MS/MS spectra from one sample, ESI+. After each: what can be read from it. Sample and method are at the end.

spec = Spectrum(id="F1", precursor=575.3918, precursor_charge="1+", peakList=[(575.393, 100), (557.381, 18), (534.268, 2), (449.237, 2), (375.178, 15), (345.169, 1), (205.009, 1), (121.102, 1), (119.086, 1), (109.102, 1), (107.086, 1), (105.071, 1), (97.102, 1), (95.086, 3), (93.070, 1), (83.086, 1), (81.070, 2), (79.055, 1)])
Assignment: Tentative composition C32H56NaO7+. Retention 13.7 min.
Peak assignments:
81.070 C6H9+
83.086 C6H11+
93.070 C7H9+
95.086 C7H11+
97.102 C7H13+
105.071 C8H9+
107.086 C8H11+
109.102 C8H13+
119.086 C9H11+
121.102 C9H13+
345.169 C18H26NaO5+
375.178 C19H28NaO6+
557.381 C32H54NaO6+ (H2O lost)
575.393 precursor

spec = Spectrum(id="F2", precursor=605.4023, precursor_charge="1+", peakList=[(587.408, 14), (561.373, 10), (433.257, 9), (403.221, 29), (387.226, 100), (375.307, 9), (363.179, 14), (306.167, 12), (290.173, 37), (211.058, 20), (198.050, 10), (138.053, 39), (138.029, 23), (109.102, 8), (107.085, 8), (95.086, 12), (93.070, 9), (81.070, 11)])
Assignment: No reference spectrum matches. Formula: undetermined. Low-mass fragments fit 109.102 C8H13+, 107.085 C8H11+, 95.086 C7H11+, 81.070 C6H9+. Retention 13.9 min.

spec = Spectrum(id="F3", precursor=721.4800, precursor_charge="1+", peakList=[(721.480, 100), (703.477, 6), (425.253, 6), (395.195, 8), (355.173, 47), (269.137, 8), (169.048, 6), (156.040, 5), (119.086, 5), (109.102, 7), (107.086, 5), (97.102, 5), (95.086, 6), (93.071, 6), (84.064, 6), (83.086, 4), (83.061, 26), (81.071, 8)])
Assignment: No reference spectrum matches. Formula: undetermined. Low-mass fragments fit 119.086 C9H11+. Retention 13.5 min.

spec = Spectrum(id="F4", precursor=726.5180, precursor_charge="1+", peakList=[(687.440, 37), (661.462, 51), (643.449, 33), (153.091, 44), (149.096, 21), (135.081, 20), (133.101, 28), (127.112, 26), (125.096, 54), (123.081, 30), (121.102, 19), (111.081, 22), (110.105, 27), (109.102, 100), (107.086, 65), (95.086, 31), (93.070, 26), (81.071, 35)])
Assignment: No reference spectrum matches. Formula: undetermined. Low-mass fragments fit 149.096 C10H13O+, 135.081 C9H11O+, 133.101 C10H13+, 127.112 C8H15O+, 125.096 C8H13O+, 123.081 C8H11O+, 121.102 C9H13+, 111.081 C7H11O+, 109.102 C8H13+, 107.086 C8H11+, 95.086 C7H11+, 93.070 C7H9+. Retention 14.0 min.

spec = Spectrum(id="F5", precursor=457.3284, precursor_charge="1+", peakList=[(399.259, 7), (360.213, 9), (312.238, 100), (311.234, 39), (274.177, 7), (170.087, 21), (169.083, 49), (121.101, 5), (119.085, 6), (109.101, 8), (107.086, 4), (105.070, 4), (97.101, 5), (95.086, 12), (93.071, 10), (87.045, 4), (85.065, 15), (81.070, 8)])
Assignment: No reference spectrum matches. Formula: undetermined. Low-mass fragments fit 119.085 C9H11+, 109.101 C8H13+, 97.101 C7H13+, 81.070 C6H9+. Retention 13.5 min.

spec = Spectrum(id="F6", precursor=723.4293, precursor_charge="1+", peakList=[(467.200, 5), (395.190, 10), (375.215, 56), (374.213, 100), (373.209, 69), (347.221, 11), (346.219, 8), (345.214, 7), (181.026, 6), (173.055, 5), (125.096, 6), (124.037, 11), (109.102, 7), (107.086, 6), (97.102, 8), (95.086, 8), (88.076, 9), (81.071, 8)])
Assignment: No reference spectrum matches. Formula: undetermined. Low-mass fragments fit 125.096 C8H13O+, 109.102 C8H13+, 97.102 C7H13+, 95.086 C7H11+. Retention 13.6 min.

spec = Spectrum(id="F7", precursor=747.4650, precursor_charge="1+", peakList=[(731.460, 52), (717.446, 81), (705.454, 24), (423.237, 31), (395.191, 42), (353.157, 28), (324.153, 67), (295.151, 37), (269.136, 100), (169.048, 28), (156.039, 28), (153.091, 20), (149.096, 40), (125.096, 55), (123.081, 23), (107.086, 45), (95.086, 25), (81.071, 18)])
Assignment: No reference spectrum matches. Formula: undetermined. Precursor loses C2H2O to 705.454. Low-mass fragments fit 153.091 C9H13O2+, 149.096 C10H13O+, 125.096 C8H13O+, 123.081 C8H11O+, 107.086 C8H11+, 95.086 C7H11+. Retention 13.5 min.

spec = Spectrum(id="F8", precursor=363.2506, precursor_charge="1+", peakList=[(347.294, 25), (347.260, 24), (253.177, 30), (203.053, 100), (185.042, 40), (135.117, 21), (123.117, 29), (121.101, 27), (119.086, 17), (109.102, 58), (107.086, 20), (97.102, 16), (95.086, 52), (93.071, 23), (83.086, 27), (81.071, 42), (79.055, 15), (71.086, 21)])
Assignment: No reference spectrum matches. Formula: undetermined. Low-mass fragments fit 135.117 C10H15+, 123.117 C9H15+, 121.101 C9H13+, 119.086 C9H11+, 109.102 C8H13+, 97.102 C7H13+, 95.086 C7H11+, 83.086 C6H11+, 79.055 C6H7+. Retention 13.5 min.

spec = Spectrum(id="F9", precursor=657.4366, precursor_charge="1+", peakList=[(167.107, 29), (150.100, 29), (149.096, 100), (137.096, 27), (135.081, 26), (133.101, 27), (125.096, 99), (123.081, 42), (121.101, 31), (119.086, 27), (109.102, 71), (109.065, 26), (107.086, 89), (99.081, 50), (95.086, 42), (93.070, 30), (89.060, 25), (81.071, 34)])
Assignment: Tentatively C=CC=CCCC1OC2CCC3(C)OC4C(O)CC5(C)OC(CCC=C(C)C(C)=CC=O)C(C)CC5OC4CC3OC2CCC1(C)O or a related isomer (C39H60O8, [M+H]+). Retention 13.7 min.
Candidates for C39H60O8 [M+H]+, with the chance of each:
C=CC=CCCC1OC2CCC3(C)OC4C(O)CC5(C)OC(CCC=C(C)C(C)=CC=O)C(C)CC5OC4CC3OC2CCC1(C)O, p=0.15
C=CC=CCCC1CC(C)(O)CC2OC3CC4OC5CC(C)C(CCC=C(C)C(C)=CC=O)OC5(C)CC(O)C4OC3(C)CCC2O1, p=0.10
not listed, p=0.75
Peak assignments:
81.071 C6H9+
93.070 C7H9+
95.086 C7H11+
99.081 C6H11O+
107.086 C8H11+
109.065 C7H9O+
109.102 C8H13+
119.086 C9H11+
121.101 C9H13+
123.081 C8H11O+
125.096 C8H13O+
133.101 C10H13+
135.081 C9H11O+
137.096 C9H13O+
149.096 C10H13O+
167.107 C10H15O2+

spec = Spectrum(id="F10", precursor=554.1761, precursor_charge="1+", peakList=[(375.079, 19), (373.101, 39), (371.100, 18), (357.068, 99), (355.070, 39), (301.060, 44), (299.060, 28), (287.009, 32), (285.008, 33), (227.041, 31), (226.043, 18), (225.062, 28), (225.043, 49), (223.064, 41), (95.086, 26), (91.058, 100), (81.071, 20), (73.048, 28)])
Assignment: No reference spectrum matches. Formula: undetermined. Low-mass fragments fit 95.086 C7H11+. Retention 13.8 min.

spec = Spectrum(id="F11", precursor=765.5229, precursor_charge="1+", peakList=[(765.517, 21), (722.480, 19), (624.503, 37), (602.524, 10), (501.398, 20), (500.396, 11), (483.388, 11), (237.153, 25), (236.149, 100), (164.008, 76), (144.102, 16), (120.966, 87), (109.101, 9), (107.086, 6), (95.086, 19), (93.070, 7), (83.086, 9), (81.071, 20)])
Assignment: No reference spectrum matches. Formula: undetermined. Precursor loses C2H8NO4P to 624.503. Low-mass fragments fit 144.102 C7H14NO2+, 109.101 C8H13+, 107.086 C8H11+, 95.086 C7H11+, 93.070 C7H9+. Retention 13.7 min.

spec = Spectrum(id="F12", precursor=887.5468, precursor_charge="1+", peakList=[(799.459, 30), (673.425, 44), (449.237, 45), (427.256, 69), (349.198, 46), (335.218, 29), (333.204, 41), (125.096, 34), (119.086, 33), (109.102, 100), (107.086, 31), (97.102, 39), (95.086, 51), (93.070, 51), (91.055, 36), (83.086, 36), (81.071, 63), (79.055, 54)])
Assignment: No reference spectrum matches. Formula: undetermined. Low-mass fragments fit 125.096 C8H13O+, 119.086 C9H11+, 109.102 C8H13+, 107.086 C8H11+, 97.102 C7H13+, 95.086 C7H11+, 93.070 C7H9+. Retention 13.8 min.

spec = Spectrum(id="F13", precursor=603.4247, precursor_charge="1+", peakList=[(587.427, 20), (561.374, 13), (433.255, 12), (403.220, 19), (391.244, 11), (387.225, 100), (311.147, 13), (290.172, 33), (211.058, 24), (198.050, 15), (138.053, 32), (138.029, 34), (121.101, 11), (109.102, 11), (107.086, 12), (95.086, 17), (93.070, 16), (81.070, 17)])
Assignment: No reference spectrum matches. Formula: undetermined. Low-mass fragments fit 121.101 C9H13+, 109.102 C8H13+, 107.086 C8H11+, 95.086 C7H11+, 81.070 C6H9+. Retention 13.9 min.

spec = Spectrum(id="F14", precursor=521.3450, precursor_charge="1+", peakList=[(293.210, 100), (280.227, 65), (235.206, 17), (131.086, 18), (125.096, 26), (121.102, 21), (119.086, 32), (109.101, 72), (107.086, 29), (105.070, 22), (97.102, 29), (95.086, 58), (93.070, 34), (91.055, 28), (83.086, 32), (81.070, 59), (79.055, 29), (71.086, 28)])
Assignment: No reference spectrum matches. Formula: undetermined. Low-mass fragments fit 131.086 C10H11+, 125.096 C8H13O+, 121.102 C9H13+, 119.086 C9H11+, 109.101 C8H13+, 105.070 C8H9+, 97.102 C7H13+, 95.086 C7H11+, 93.070 C7H9+, 83.086 C6H11+. Retention 13.6 min.

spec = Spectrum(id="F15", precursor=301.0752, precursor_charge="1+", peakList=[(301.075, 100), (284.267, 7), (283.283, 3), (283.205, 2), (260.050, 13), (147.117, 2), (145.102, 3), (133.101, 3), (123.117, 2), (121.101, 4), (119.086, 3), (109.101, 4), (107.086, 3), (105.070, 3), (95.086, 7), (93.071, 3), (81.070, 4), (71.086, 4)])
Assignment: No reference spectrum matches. Formula: undetermined. Low-mass fragments fit 147.117 C11H15+, 145.102 C11H13+, 133.101 C10H13+, 123.117 C9H15+, 121.101 C9H13+, 119.086 C9H11+, 109.101 C8H13+, 107.086 C8H11+, 105.070 C8H9+, 95.086 C7H11+, 81.070 C6H9+. Retention 13.7 min.

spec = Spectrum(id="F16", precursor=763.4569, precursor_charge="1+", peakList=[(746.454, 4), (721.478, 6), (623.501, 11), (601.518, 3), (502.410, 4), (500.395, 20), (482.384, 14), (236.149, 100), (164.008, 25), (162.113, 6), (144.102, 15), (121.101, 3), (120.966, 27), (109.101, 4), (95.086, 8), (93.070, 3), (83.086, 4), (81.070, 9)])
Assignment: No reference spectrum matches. Formula: undetermined. Low-mass fragments fit 162.113 C7H16NO3+, 144.102 C7H14NO2+, 95.086 C7H11+. Retention 13.9 min.

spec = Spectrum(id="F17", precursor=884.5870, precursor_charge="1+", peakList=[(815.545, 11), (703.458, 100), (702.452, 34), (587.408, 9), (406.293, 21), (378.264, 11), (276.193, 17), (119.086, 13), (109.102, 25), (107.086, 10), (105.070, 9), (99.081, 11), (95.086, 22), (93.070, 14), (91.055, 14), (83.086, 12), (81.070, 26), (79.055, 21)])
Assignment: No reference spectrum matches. Formula: undetermined. Low-mass fragments fit 119.086 C9H11+, 109.102 C8H13+, 105.070 C8H9+, 99.081 C6H11O+, 93.070 C7H9+, 91.055 C7H7+. Retention 14.0 min.

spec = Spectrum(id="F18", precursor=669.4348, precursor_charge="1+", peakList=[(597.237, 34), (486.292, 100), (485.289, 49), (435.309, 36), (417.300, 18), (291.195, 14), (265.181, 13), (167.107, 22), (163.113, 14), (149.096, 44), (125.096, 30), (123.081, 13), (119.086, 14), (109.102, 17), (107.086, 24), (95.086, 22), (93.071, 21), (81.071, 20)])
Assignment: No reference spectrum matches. Formula: undetermined. Low-mass fragments fit 167.107 C10H15O2+, 149.096 C10H13O+, 125.096 C8H13O+, 123.081 C8H11O+, 119.086 C9H11+, 109.102 C8H13+, 107.086 C8H11+, 95.086 C7H11+. Retention 13.4 min.

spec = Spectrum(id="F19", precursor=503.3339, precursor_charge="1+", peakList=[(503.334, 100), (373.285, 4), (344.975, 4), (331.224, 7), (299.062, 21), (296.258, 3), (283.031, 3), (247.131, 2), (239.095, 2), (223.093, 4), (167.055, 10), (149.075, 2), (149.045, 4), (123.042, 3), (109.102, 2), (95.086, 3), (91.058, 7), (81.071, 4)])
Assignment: Reads as siloxane background ion. Retention 13.8 min.

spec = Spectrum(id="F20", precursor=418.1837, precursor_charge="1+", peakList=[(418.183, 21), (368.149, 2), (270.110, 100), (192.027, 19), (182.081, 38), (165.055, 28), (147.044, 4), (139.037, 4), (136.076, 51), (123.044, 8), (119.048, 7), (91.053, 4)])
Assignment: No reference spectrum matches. Formula candidates: C20H29NNaO7+ 0.26. Low-mass fragments fit 136.076 C8H10NO+, 123.044 C7H7O2+. Often a marker: 136.076 (tyrosine immonium); isomers are possible. Retention 14.0 min.

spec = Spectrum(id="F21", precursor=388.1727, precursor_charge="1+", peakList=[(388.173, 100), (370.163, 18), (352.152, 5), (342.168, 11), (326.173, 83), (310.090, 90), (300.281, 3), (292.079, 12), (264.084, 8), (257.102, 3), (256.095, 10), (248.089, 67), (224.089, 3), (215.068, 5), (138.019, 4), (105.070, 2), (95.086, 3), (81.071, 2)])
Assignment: Ion C19H27NNaO6+, likely [M+Na]+ of C19H27NO6; structure open. Retention 13.4 min.
Candidates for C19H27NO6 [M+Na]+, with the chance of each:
Harzianic acid, CCCC=CC=CC(O)=C1C(=O)C(CC(O)(C(=O)O)C(C)C)N(C)C1=O, p=0.44
CCCC=CC=CC(O)=C1C(=O)NC(CC(O)(C(=O)O)C(C)CC)C1=O (in silico), p=0.03
not listed, p=0.53
Peak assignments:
138.019 C6H4NO3+
215.068 C11H12NaO3+ (C8H15NO3 lost)
248.089 C11H15NNaO4+ (C8H12O2 lost)
256.095 C13H15NNaO3+ (C6H12O3 lost)
264.084 C11H15NNaO5+ (C8H12O lost)
292.079 C12H15NNaO6+ (C7H12 lost)
326.173 C18H25NNaO3+ (CH2O3 lost)
342.168 C18H25NNaO4+ (CH2O2 lost)
370.163 C19H25NNaO5+ (H2O lost)
388.173 precursor

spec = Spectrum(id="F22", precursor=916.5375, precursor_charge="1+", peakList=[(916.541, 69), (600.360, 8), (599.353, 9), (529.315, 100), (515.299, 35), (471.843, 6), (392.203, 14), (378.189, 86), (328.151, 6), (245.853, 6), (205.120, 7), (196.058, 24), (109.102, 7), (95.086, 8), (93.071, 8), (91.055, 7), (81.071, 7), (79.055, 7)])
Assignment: Tentative composition C48H79NNaO14+. Retention 13.4 min.
Peak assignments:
79.055 C6H7+
81.071 C6H9+
91.055 C7H7+
93.071 C7H9+
95.086 C7H11+
109.102 C8H13+
196.058 C7H11NNaO4+
205.120 C11H18NaO2+
378.189 C18H29NNaO6+
515.299 C28H44NaO7+
600.360 C27H54NO13+
916.541 precursor

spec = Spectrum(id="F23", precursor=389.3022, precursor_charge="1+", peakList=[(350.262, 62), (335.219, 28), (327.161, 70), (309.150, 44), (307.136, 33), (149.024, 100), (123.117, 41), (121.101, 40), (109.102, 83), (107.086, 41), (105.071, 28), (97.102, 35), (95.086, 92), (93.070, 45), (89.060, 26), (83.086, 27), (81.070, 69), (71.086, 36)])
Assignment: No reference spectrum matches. Formula: undetermined. Low-mass fragments fit 123.117 C9H15+, 121.101 C9H13+, 109.102 C8H13+, 107.086 C8H11+, 97.102 C7H13+, 93.070 C7H9+, 89.060 C4H9O2+, 83.086 C6H11+, 81.070 C6H9+. Often a marker: 89.060 (polyethylene glycol unit); isomers are possible. Retention 14.0 min.

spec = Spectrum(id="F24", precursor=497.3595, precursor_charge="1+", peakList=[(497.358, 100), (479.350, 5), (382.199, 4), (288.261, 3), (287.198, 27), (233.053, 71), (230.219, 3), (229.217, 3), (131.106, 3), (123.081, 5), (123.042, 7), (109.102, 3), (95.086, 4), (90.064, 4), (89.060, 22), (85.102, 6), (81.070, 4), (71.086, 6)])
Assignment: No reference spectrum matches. Formula: undetermined. Low-mass fragments fit 123.081 C8H11O+, 95.086 C7H11+, 85.102 C6H13+. Retention 13.7 min.

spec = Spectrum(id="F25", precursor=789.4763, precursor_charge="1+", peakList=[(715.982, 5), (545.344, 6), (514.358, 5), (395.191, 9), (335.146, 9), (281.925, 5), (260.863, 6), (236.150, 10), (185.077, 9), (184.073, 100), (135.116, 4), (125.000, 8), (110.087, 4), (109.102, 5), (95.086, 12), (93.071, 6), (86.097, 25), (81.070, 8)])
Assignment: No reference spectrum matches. Formula: undetermined. Low-mass fragments fit 109.102 C8H13+, 81.070 C6H9+. Retention 13.6 min.

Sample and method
Sample origin: Streptomyces clavuligerus
Sample metadata: strain: ATCC 27064; genotype: wild type
Title: Streptomyces clavuligerus Lab
Keywords: Specialized metabolites
